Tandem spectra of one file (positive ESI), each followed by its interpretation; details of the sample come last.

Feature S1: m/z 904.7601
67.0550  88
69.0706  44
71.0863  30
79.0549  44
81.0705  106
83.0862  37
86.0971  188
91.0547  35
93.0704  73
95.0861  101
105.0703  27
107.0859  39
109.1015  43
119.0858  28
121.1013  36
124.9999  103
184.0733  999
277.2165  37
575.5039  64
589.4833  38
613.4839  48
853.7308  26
Fragments with one fitting formula: 95.0861 C7H11+, 93.0704 C7H9+, 86.0971 C5H12N+, 81.0705 C6H9+, 67.0550 C5H7+. No confident formula. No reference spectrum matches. It comes off at 16.6 min.

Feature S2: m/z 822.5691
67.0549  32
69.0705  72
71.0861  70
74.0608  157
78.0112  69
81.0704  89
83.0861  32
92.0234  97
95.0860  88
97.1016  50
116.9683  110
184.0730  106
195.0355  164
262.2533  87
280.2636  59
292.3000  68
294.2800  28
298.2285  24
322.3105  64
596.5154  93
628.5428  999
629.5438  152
Fragments with one fitting formula: 95.0860 C7H11+, 81.0704 C6H9+, 74.0608 C3H8NO+, 71.0861 C5H11+, 69.0705 C5H9+. No confident formula. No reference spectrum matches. It comes off at 17.0 min.

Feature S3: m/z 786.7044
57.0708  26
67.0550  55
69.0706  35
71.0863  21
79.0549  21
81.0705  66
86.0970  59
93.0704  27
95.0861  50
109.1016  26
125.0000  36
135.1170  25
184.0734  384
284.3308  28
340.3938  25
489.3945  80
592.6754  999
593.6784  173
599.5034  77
Fragments with one fitting formula: 86.0970 C5H12N+, 81.0705 C6H9+, 67.0550 C5H7+. No confident formula. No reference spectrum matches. It comes off at 16.9 min.

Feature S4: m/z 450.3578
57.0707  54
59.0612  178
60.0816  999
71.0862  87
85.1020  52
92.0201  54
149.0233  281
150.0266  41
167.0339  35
Fragments with one fitting formula: 85.1020 C6H13+, 71.0862 C5H11+. No confident formula. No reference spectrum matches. It comes off at 16.9 min.

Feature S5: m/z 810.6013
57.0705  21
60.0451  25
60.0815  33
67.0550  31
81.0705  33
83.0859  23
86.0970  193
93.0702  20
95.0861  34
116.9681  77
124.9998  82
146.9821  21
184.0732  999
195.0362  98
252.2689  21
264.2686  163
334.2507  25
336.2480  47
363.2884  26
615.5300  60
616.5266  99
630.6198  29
C46H85NO8P+; most likely C46H84NO8P as [M+H]+. No structure assigned. (p = 0.89). It comes off at 16.5 min.
Fragment ions: 184.0732 C5H15NO4P+; 124.9998 C2H6O4P+; 86.0970 C5H12N+

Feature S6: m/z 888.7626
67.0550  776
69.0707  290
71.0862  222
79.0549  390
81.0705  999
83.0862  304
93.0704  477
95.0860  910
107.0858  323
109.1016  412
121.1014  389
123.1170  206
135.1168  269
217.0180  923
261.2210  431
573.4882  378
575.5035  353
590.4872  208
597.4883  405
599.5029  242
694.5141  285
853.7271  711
Tentative composition C55H102NO7+. It comes off at 16.7 min.
Fragment ions: 573.4882 C37H65O4+; 135.1168 C10H15+; 123.1170 C9H15+; 121.1014 C9H13+; 109.1016 C8H13+; 107.0858 C8H11+; 95.0860 C7H11+; 93.0704 C7H9+; 83.0862 C6H11+; 81.0705 C6H9+; 79.0549 C6H7+; 71.0862 C5H11+; 69.0707 C5H9+; 67.0550 C5H7+

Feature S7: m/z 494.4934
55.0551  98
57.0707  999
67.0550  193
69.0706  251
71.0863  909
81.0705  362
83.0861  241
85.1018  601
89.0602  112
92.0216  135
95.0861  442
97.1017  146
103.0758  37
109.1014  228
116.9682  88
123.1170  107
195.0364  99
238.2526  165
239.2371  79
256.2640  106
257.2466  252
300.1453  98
Tentative composition C32H64NO2+. (p = 0.78). It comes off at 16.7 min.
Fragment ions: 256.2640 C16H34NO+; 239.2371 C16H31O+; 123.1170 C9H15+; 109.1014 C8H13+; 97.1017 C7H13+; 95.0861 C7H11+; 85.1018 C6H13+; 83.0861 C6H11+; 81.0705 C6H9+; 71.0863 C5H11+; 69.0706 C5H9+; 67.0550 C5H7+; 57.0707 C4H9+; 55.0551 C4H7+

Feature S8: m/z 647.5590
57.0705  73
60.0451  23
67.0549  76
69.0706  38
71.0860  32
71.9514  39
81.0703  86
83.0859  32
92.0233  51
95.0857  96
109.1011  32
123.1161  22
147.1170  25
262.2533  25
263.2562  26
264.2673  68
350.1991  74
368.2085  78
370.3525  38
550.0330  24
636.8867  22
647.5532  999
Fragments with one fitting formula: 147.1170 C11H15+, 109.1011 C8H13+, 95.0857 C7H11+, 83.0859 C6H11+, 81.0703 C6H9+, 71.0860 C5H11+, 69.0706 C5H9+, 67.0549 C5H7+, 60.0451 C2H6NO+, 57.0705 C4H9+. No confident formula. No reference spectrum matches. It comes off at 17.0 min.

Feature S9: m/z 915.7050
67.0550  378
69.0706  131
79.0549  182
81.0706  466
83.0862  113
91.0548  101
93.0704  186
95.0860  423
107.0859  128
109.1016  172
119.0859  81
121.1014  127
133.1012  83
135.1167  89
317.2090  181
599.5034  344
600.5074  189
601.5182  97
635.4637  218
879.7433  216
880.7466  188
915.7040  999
C57H96NaO7+; most likely C57H96O7 as [M+Na]+. No structure assigned. (p = 0.77). It comes off at 16.7 min.
Fragment ions: 915.7040 C57H96NaO7+ (precursor); 601.5182 C37H70NaO4+; 599.5034 C37H68NaO4+; 317.2090 C18H30NaO3+; 135.1167 C10H15+; 133.1012 C10H13+; 121.1014 C9H13+; 119.0859 C9H11+; 109.1016 C8H13+; 107.0859 C8H11+; 95.0860 C7H11+; 93.0704 C7H9+; 91.0548 C7H7+; 83.0862 C6H11+; 81.0706 C6H9+; 79.0549 C6H7+; 69.0706 C5H9+; 67.0550 C5H7+

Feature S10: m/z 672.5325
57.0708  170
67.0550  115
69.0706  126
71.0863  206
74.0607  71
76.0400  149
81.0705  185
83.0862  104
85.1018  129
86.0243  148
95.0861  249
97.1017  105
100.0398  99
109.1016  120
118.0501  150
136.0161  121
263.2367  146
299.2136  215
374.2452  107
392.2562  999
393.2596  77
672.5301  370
Fragments with one fitting formula: 118.0501 C4H8NO3+, 109.1016 C8H13+, 100.0398 C4H6NO2+, 97.1017 C7H13+, 95.0861 C7H11+, 86.0243 C3H4NO2+, 85.1018 C6H13+, 83.0862 C6H11+, 81.0705 C6H9+, 76.0400 C2H6NO2+, 74.0607 C3H8NO+, 71.0863 C5H11+, 69.0706 C5H9+, 67.0550 C5H7+. No confident formula. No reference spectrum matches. It comes off at 16.8 min.

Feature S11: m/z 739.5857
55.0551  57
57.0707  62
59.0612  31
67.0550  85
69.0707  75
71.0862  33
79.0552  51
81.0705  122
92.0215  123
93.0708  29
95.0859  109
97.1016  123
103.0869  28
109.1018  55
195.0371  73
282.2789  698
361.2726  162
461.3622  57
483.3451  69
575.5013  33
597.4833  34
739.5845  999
Composition C45H80NaO6+; not identified further. This ion alone may not settle the call. It comes off at 16.9 min.

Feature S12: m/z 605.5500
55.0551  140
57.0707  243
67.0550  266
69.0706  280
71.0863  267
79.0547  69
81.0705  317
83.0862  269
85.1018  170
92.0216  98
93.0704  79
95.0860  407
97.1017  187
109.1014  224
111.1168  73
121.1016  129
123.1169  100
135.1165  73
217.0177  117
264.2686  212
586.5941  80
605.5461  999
Candidate ion formulas, none certain: C39H73O4+ 0.79. Top candidate: [M+H]+ of C39H72O4. If C39H73O4+: peaks explained: 135.1165 C10H15+, 123.1169 C9H15+, 121.1016 C9H13+, 111.1168 C8H15+, 109.1014 C8H13+, 97.1017 C7H13+, 95.0860 C7H11+, 93.0704 C7H9+, 85.1018 C6H13+, 83.0862 C6H11+, 81.0705 C6H9+, 79.0547 C6H7+, 71.0863 C5H11+, 69.0706 C5H9+, 67.0550 C5H7+, 57.0707 C4H9+, 55.0551 C4H7+. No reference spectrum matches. It comes off at 16.5 min.

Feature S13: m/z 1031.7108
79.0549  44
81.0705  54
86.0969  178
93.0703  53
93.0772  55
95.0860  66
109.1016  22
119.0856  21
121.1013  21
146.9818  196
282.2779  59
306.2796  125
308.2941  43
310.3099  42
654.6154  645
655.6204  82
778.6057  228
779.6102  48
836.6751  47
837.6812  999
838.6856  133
Fragments with one fitting formula: 95.0860 C7H11+, 93.0703 C7H9+, 86.0969 C5H12N+, 81.0705 C6H9+. No confident formula. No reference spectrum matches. It comes off at 16.6 min.

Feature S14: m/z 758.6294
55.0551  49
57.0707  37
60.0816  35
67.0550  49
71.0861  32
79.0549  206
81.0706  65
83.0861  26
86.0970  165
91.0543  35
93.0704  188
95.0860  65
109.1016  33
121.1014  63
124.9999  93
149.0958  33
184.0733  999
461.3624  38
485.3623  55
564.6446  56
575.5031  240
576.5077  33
Fragments with one fitting formula: 121.1014 C9H13+, 95.0860 C7H11+, 93.0704 C7H9+, 86.0970 C5H12N+, 81.0706 C6H9+, 79.0549 C6H7+. No confident formula. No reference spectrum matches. It comes off at 16.8 min.

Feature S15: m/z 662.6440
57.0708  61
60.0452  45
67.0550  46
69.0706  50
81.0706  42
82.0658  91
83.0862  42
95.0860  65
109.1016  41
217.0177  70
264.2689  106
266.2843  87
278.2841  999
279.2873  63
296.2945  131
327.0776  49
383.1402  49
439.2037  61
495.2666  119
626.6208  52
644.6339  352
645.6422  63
Composition C43H84NO3+; not identified further. It comes off at 16.8 min.

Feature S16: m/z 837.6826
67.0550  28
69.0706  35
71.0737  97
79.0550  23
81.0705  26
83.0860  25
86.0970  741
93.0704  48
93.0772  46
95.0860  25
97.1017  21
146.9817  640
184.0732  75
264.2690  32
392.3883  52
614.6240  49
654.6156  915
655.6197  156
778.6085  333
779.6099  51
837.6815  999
Composition C47H95N2NaO6P+; not identified further. (p = 0.98). It comes off at 16.4 min.
Fragment ions: 837.6815 C47H95N2NaO6P+ (precursor); 392.3883 C24H51NNaO+; 93.0704 C7H9+; 86.0970 C5H12N+

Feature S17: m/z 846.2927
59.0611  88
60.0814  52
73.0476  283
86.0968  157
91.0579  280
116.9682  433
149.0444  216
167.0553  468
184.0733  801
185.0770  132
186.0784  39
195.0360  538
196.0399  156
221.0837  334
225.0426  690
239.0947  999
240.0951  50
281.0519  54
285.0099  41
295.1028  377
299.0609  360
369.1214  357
Reads as siloxane background ion. This scan alone may not settle the call. (p = 0.93). It comes off at 16.7 min.

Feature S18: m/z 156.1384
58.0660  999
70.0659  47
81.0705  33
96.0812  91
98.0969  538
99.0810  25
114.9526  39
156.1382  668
[M+H]+ of C9H17NO; best candidate, uncertain: Triacetonamine, CC1(C)CC(=O)CC(C)(C)N1. (p = 0.66). It comes off at 16.7 min.
Fragment ions: 156.1382 C9H18NO+ (precursor); 98.0969 C6H12N+; 96.0812 C6H10N+; 70.0659 C4H8N+; 58.0660 C3H8N+
Possible structures for C9H17NO [M+H]+ (probability): Triacetonamine, CC1(C)CC(=O)CC(C)(C)N1: 66%; other: 34%

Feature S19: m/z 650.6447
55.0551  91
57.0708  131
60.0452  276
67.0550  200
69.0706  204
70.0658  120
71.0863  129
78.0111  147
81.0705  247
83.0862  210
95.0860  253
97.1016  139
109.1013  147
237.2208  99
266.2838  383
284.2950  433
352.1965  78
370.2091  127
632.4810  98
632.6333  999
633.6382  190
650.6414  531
Fragments with one fitting formula: 109.1013 C8H13+, 97.1016 C7H13+, 95.0860 C7H11+, 83.0862 C6H11+, 81.0705 C6H9+, 71.0863 C5H11+, 70.0658 C4H8N+, 69.0706 C5H9+, 67.0550 C5H7+. No confident formula. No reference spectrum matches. It comes off at 16.8 min.

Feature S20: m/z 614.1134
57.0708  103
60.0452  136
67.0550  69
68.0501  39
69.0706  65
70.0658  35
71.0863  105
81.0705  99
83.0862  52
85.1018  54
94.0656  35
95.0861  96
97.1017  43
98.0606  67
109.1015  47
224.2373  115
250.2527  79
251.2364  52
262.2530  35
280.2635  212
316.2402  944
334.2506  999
Fragments with one fitting formula: 98.0606 C5H8NO+, 95.0861 C7H11+, 85.1018 C6H13+, 83.0862 C6H11+, 81.0705 C6H9+, 71.0863 C5H11+, 69.0706 C5H9+, 67.0550 C5H7+. No confident formula. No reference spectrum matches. It comes off at 16.3 min.

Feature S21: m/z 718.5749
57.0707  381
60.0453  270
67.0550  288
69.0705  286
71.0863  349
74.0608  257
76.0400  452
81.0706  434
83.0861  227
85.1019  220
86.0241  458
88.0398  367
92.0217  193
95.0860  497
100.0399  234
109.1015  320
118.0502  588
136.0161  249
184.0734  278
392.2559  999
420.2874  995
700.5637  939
Tentative composition C45H77NNaO4+. This ion alone may not settle the call. (p = 0.84). It comes off at 16.6 min.
Fragment ions: 184.0734 C10H11NNaO+; 118.0502 C4H8NO3+; 109.1015 C8H13+; 100.0399 C4H6NO2+; 95.0860 C7H11+; 88.0398 C3H6NO2+; 86.0241 C3H4NO2+; 85.1019 C6H13+; 83.0861 C6H11+; 81.0706 C6H9+; 76.0400 C2H6NO2+; 74.0608 C3H8NO+; 71.0863 C5H11+; 69.0705 C5H9+; 67.0550 C5H7+; 60.0453 C2H6NO+; 57.0707 C4H9+

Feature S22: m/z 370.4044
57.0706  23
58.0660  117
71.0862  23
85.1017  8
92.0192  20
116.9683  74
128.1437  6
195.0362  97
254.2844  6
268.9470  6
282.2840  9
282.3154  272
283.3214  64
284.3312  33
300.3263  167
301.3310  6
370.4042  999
Composition C24H52NO+; not identified further. It comes off at 16.5 min.

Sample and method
Species: Homo sapiens
Acquired on: Q-Exactive MS
Study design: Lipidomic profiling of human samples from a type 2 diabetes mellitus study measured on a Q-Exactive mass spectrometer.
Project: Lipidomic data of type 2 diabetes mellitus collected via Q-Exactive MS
